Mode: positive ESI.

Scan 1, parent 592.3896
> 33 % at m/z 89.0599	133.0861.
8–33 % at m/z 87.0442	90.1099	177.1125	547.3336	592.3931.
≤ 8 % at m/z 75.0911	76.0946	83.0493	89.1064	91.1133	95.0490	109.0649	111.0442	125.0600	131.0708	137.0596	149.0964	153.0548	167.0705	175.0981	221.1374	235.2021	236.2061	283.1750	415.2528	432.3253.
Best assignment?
C26H58NO13+; most likely C26H54O13 as [M+NH4]+. No structure assigned. Likely class: Organooxygen compounds. Eluted at 4.5 min.
Assigned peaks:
  87.0442 = C4H7O2+
  89.0599 = C4H9O2+
  131.0708 = C6H11O3+
  133.0861 = C6H13O3+
  177.1125 = C8H17O4+
  547.3336 = C24H51O13+ loss of C2H7N
  592.3931 = C26H58NO13+ precursor
Possible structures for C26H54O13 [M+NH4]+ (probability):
  0.30 CCOCCOCCOCCOCCOCCOCCOCCOCCOCCOCCOCCOCCO
  0.05 OCCOCCOCCOCCOCCOCCCCOCCOCCOCCOCCOCCOCCO
  0.65 not listed

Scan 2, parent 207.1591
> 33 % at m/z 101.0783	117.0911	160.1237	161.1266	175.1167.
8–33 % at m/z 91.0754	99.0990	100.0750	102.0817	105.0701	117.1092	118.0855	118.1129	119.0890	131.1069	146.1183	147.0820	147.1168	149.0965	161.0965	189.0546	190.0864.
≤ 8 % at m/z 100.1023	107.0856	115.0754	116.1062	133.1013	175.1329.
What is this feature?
C10H23O4+; most likely C10H22O4 as [M+H]+. No structure assigned. Much of the strong signal is not assigned to this ion. Eluted at 4.5 min.

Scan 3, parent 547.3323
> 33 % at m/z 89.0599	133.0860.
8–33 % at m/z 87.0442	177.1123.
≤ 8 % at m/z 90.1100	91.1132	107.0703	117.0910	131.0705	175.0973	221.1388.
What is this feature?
[M+H]+ of C24H50O13, probably dodecaethylene glycol, OCCOCCOCCOCCOCCOCCOCCOCCOCCOCCOCCOCCO. Likely class: Organooxygen compounds. Eluted at 4.4 min.
Assigned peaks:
  87.0442 = C4H7O2+
  89.0599 = C4H9O2+ (piece *CCOCCO)
  133.0860 = C6H13O3+ (piece *CCOCCOCCO)
  177.1123 = C8H17O4+ (piece *CCOCCOCCOCCO)
Possible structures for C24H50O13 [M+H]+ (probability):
  0.84 dodecaethylene glycol, OCCOCCOCCOCCOCCOCCOCCOCCOCCOCCOCCOCCO
  0.16 not listed

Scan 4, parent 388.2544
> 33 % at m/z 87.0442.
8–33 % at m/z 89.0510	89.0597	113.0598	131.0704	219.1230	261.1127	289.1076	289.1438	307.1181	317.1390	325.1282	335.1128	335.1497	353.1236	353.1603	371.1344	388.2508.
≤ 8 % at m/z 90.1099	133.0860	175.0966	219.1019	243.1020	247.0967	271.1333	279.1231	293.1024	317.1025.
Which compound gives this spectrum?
Tentatively Octaethylene glycol, OCCOCCOCCOCCOCCOCCOCCOCCO (C16H34O9, [M+NH4]+). Eluted at 4.4 min.

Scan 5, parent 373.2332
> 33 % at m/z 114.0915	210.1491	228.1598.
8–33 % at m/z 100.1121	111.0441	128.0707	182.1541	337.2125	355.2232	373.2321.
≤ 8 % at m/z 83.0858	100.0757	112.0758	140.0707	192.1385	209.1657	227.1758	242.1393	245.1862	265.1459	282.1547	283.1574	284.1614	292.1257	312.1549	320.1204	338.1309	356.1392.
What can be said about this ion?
Tentatively O=C(O)CCCCC(=O)NCCCCCCNC(=O)CCCCC(=O)O or a related isomer (C18H32N2O6, [M+H]+). Likely class: Carboxylic acids and derivatives. Eluted at 4.5 min.
Assigned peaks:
  100.1121 = C6H14N+
  111.0441 = C6H7O2+
  114.0915 = C6H12NO+
  128.0707 = C6H10NO2+
  140.0707 = C7H10NO2+
  182.1541 = C11H20NO+
  210.1491 = C12H20NO2+
  227.1758 = C12H23N2O2+
  228.1598 = C12H22NO3+
  242.1393 = C12H20NO4+
  245.1862 = C12H25N2O3+
  337.2125 = C18H29N2O4+ loss of 2 H2O
  355.2232 = C18H31N2O5+ loss of H2O
  373.2321 = C18H33N2O6+ precursor
Possible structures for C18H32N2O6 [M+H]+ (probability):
  0.25 O=C(O)CCCCC(=O)NCCCCCCNC(=O)CCCCC(=O)O
  0.75 not listed

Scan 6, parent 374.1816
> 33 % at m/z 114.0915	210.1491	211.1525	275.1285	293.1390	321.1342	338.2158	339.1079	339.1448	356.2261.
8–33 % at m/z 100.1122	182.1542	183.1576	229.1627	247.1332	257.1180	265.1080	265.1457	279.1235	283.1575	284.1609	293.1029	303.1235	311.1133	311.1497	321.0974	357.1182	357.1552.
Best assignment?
Composition C17H28NO8+; not identified further. Eluted at 4.5 min.
Assigned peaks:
  182.1542 = C11H20NO+
  210.1491 = C12H20NO2+
  247.1332 = C15H19O3+
  257.1180 = C16H17O3+
  265.1080 = C14H17O5+
  275.1285 = C16H19O4+ loss of CH9NO4
  279.1235 = C15H19O5+ loss of C2H9NO3
  293.1029 = C15H17O6+ loss of C2H11NO2
  293.1390 = C16H21O5+ loss of CH7NO3
  303.1235 = C17H19O5+ loss of H9NO3
  311.1133 = C15H19O7+ loss of C2H9NO
  311.1497 = C16H23O6+ loss of CH5NO2
  321.1342 = C17H21O6+ loss of 2 H2O + NH3
  339.1448 = C17H23O7+ loss of H2O + NH3
  357.1552 = C17H25O8+ loss of NH3

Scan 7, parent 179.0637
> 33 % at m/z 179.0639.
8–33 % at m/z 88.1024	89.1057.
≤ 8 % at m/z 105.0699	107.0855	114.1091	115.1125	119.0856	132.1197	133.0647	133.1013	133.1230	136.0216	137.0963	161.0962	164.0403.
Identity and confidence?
Ion formula probably C9H11N2S+. The call may need more than this one scan. Eluted at 4.4 min.

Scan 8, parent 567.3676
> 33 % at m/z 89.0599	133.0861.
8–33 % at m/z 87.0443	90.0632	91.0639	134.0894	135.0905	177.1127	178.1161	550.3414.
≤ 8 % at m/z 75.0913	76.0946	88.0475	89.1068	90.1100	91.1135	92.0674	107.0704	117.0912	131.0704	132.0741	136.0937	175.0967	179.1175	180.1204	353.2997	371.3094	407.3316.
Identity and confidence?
Neutral losses: NH3 to 550.3414. Fragments with one fitting formula: 133.0861 C6H13O3+, 89.0599 C4H9O2+, 87.0443 C4H7O2+. Eluted at 4.4 min.

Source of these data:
Source given for the study: environmental samples
Mass spectrometer: Q Exactive
Study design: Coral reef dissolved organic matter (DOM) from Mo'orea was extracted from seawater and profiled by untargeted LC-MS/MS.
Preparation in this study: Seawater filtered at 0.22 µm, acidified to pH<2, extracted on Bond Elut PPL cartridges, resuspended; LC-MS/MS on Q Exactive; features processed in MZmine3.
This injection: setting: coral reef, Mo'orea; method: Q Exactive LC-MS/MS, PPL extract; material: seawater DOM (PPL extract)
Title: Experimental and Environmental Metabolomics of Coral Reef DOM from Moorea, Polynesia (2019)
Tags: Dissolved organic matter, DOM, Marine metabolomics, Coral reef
